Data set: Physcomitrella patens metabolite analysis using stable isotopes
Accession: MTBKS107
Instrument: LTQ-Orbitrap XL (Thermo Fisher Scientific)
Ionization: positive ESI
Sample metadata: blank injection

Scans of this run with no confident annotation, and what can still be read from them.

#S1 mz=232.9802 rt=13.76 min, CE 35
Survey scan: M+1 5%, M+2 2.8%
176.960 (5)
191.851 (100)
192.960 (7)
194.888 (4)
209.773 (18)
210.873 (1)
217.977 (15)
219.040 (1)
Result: Reads as inorganic or metal-containing ion.

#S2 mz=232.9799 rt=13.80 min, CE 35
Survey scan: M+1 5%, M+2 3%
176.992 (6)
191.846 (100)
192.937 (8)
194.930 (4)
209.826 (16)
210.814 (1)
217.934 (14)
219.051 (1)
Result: Reads as inorganic or metal-containing ion.

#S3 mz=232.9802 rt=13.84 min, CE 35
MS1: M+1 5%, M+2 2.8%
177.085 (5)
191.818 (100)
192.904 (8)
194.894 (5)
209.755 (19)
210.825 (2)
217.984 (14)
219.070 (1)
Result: Reads as inorganic or metal-containing ion. This scan alone may not settle the call.

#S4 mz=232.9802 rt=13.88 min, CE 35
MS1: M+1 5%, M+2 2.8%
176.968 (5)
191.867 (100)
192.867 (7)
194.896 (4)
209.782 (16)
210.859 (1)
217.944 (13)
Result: Reads as inorganic or metal-containing ion.

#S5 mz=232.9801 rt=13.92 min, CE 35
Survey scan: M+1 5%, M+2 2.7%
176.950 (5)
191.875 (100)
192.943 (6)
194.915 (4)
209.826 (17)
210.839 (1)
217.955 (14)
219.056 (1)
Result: Reads as inorganic or metal-containing ion.

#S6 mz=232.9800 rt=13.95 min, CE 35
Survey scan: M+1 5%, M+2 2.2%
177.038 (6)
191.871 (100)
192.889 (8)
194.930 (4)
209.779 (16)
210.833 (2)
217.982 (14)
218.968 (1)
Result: Reads as inorganic or metal-containing ion.

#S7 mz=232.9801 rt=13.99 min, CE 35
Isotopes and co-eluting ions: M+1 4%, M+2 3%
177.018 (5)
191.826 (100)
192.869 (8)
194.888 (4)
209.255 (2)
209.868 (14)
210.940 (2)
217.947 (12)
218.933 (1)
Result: Reads as inorganic or metal-containing ion.

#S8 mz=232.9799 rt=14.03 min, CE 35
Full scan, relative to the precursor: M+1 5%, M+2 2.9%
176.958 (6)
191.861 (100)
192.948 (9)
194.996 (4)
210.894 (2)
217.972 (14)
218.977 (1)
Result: Reads as inorganic or metal-containing ion.

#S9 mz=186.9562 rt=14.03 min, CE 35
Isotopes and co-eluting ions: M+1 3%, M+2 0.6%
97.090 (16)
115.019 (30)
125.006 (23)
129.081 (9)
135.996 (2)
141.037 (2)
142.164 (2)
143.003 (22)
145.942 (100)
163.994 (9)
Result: Reads as inorganic or metal-containing ion. This scan alone may not settle the call.

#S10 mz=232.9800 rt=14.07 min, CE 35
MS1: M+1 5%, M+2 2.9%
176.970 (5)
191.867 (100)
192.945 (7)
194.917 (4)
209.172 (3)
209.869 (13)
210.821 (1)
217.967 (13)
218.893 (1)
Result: Reads as inorganic or metal-containing ion. This scan alone may not settle the call.

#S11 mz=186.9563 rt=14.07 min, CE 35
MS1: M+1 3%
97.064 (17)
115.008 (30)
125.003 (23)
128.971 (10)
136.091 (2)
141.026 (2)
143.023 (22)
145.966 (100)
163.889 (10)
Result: Reads as inorganic or metal-containing ion. This scan alone may not settle the call.

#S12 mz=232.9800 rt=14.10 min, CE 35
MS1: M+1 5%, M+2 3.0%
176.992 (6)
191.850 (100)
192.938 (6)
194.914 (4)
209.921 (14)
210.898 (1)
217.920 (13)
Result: Reads as inorganic or metal-containing ion. This scan alone may not settle the call.

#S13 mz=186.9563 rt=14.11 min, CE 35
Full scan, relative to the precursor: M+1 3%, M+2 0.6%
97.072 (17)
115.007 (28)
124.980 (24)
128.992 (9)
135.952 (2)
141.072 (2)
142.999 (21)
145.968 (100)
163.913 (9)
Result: Reads as inorganic or metal-containing ion. This scan alone may not settle the call.

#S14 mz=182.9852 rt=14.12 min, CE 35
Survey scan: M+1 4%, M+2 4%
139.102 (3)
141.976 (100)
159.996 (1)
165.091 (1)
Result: Reads as inorganic or metal-containing ion.

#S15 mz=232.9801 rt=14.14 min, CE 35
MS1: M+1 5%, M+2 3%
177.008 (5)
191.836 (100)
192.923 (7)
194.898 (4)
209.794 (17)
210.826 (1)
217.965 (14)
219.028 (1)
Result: Reads as inorganic or metal-containing ion.
